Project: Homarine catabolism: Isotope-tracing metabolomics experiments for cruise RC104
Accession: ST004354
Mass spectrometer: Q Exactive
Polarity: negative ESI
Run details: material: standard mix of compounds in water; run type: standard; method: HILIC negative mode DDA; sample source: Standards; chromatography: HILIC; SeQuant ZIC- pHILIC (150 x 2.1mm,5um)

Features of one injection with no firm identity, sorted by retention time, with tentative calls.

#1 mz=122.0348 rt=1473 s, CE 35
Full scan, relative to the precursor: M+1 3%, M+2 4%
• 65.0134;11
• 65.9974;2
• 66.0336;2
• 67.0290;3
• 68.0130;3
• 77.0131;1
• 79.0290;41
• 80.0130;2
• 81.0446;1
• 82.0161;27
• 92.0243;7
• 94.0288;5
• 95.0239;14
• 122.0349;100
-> Losses from the precursor: HCN to 95.0239, CH2O to 92.0243, HNCO to 79.0290. By mass alone: 95.0239 C4H3N2O-, 94.0288 C5H4NO-, 92.0243 C4H2N3-, 79.0290 C4H3N2-, 68.0130 C3H2NO-, 67.0290 C3H3N2-. No formula scored well. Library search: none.

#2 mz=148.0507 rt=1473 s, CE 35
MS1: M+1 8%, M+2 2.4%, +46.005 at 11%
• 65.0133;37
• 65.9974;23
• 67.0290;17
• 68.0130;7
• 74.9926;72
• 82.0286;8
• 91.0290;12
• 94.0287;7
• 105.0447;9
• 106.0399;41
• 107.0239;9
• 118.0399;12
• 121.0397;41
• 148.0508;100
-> Losses from the precursor: HCN to 121.0397, CH2O to 118.0399, C2H2O to 106.0399, HNCO to 105.0447. By mass alone: 118.0399 C6H4N3-, 106.0399 C5H4N3-, 105.0447 C6H5N2-, 94.0287 C5H4NO-, 91.0290 C5H3N2-, 68.0130 C3H2NO-, 67.0290 C3H3N2-. No formula scored well. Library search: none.

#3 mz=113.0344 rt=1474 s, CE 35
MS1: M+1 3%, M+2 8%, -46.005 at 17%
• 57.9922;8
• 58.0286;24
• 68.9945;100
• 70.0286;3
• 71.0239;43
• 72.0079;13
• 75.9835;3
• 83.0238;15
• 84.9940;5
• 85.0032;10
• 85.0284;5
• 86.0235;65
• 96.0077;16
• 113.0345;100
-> Losses from the precursor: NH3 to 96.0077, HCN to 86.0235, CH2O to 83.0238, C2H2O to 71.0239. By mass alone: 96.0077 C4H2NO2-, 86.0235 C3H4NO2-, 85.0284 C4H5O2-, 83.0238 C3H3N2O-, 72.0079 C2H2NO2-, 71.0239 C2H3N2O-, 58.0286 C2H4NO-. No formula scored well. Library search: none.

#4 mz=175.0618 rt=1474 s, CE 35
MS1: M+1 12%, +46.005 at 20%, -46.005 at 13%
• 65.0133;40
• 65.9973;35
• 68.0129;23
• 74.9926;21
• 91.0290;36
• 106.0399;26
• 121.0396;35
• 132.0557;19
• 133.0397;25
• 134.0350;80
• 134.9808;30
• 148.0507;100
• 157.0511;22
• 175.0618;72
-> Losses from the precursor: HNCO to 132.0557. By mass alone: 132.0557 C7H6N3-, 106.0399 C5H4N3-, 91.0290 C5H3N2-, 68.0129 C3H2NO-. No formula scored well. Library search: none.

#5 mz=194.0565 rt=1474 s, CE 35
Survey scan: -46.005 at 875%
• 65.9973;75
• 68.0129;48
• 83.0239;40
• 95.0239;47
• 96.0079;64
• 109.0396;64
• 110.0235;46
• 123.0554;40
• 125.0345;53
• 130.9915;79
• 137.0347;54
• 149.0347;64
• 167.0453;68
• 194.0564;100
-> By mass alone: 125.0345 C5H5N2O2-, 123.0554 C6H7N2O-, 110.0235 C5H4NO2-, 109.0396 C5H5N2O-, 96.0079 C4H2NO2-, 95.0239 C4H3N2O-, 83.0239 C3H3N2O-, 68.0129 C3H2NO-. No formula scored well. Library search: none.

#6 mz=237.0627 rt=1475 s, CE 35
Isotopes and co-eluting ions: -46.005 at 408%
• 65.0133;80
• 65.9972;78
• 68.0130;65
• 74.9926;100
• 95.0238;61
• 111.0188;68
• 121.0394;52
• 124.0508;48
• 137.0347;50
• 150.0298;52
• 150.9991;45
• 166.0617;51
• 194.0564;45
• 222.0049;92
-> Tentative composition C9H9N4O4-.
Peak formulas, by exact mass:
  65.0133: C3HN2-
  65.9972: C3NO-
  68.0130: C3H2NO-
  95.0238: C4H3N2O-
  111.0188: C4H3N2O2-
  121.0394: C6H5N2O-
  124.0508: C5H6N3O-
  137.0347: C6H5N2O2-
  150.0298: C6H4N3O2- loss of C3H5NO2

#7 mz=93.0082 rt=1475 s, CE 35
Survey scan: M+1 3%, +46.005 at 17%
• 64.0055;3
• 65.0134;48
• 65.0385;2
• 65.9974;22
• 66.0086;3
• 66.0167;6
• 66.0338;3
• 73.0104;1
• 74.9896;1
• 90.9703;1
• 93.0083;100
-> Losses from the precursor: HCN to 65.9974, CO to 65.0134. No formula scored well. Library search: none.

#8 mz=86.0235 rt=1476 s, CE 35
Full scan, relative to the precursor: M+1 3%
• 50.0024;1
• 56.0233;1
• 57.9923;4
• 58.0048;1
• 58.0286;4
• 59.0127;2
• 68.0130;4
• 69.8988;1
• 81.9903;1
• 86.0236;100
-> Losses from the precursor: H2O to 68.0130, HCN to 59.0127, CO to 58.0286, C2H4 to 57.9923. By mass alone: 68.0130 C3H2NO-, 59.0127 C2H3O2-, 58.0286 C2H4NO-. No formula scored well. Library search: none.

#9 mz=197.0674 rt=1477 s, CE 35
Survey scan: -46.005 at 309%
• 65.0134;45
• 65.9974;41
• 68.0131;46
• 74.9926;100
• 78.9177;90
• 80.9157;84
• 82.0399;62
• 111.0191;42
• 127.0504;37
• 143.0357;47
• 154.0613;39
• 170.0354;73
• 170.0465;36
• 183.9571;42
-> By mass alone: 127.0504 C5H7N2O2-, 111.0191 C4H3N2O2-, 82.0399 C3H4N3-, 68.0131 C3H2NO-. No formula scored well. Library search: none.

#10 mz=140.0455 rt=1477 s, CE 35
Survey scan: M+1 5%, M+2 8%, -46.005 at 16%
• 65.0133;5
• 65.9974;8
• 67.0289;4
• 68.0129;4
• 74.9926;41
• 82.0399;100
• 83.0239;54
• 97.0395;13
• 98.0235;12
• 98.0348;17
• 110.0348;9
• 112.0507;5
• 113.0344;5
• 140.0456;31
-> Losses from the precursor: C2H2O to 98.0348, HNCO to 97.0395. By mass alone: 110.0348 C4H4N3O-, 98.0348 C3H4N3O-, 98.0235 C4H4NO2-, 97.0395 C4H5N2O-, 83.0239 C3H3N2O-, 82.0399 C3H4N3-. No formula scored well. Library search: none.

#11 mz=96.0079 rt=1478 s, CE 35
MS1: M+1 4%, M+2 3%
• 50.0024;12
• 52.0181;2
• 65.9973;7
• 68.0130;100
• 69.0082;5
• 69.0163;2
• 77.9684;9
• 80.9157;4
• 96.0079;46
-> Losses from the precursor: CO to 68.0130, CH2O2 to 50.0024. By mass alone: 68.0130 C3H2NO-. No formula scored well. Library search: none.

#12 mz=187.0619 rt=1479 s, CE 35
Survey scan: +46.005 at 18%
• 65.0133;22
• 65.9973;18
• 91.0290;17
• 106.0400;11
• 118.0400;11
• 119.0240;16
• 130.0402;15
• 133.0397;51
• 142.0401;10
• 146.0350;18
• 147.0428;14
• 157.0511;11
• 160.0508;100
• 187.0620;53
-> Tentative composition C9H7N4O-. May be an in-source fragment.
Peak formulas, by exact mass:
  65.0133: C3HN2-
  65.9973: C3NO-
  91.0290: C5H3N2- loss of C4H4N2O
  106.0400: C5H4N3- loss of C4H3NO
  118.0400: C6H4N3- loss of C3H3NO
  130.0402: C7H4N3- loss of C2H3NO
  133.0397: C7H5N2O- loss of C2H2N2
  146.0350: C7H4N3O- loss of C2H3N
  147.0428: C7H5N3O-•
  157.0511: C8H5N4- loss of CH2O
  160.0508: C8H6N3O- loss of HCN
  187.0620: precursor

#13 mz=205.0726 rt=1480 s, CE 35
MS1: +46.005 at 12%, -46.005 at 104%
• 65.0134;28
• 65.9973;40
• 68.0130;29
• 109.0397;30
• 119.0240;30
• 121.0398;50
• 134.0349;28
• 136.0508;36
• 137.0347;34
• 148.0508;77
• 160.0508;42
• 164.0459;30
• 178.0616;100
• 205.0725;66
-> Tentative composition C9H9N4O2-. This spectrum alone may not be enough to confirm it.
Peak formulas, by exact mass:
  65.0134: C3HN2-
  65.9973: C3NO-
  68.0130: C3H2NO-
  109.0397: C5H5N2O- loss of C4H4N2O
  121.0398: C6H5N2O- loss of C3H4N2O
  134.0349: C6H4N3O- loss of C3H5NO
  136.0508: C6H6N3O- loss of C3H3NO
  137.0347: C6H5N2O2- loss of C3H4N2
  148.0508: C7H6N3O- loss of C2H3NO
  160.0508: C8H6N3O- loss of CH3NO
  205.0725: precursor

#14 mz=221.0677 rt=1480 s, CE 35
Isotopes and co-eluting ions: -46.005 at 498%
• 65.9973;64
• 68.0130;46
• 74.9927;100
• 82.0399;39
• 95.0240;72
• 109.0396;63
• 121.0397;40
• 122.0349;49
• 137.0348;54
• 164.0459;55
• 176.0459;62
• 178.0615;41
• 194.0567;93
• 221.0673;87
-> By mass alone: 122.0349 C5H4N3O-, 109.0396 C5H5N2O-, 95.0240 C4H3N2O-, 82.0399 C3H4N3-, 68.0130 C3H2NO-. No formula scored well. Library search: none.

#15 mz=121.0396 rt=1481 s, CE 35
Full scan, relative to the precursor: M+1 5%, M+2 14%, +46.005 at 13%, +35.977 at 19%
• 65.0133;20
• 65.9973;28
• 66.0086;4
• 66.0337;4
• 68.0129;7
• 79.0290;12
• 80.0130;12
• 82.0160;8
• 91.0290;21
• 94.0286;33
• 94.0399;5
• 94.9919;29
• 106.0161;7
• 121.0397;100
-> Losses from the precursor: HCN to 94.0286, CH2O to 91.0290, C2H2O to 79.0290. By mass alone: 94.0286 C5H4NO-, 91.0290 C5H3N2-, 80.0130 C4H2NO-, 79.0290 C4H3N2-, 68.0129 C3H2NO-, 66.0337 C4H4N-. No formula scored well. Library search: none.
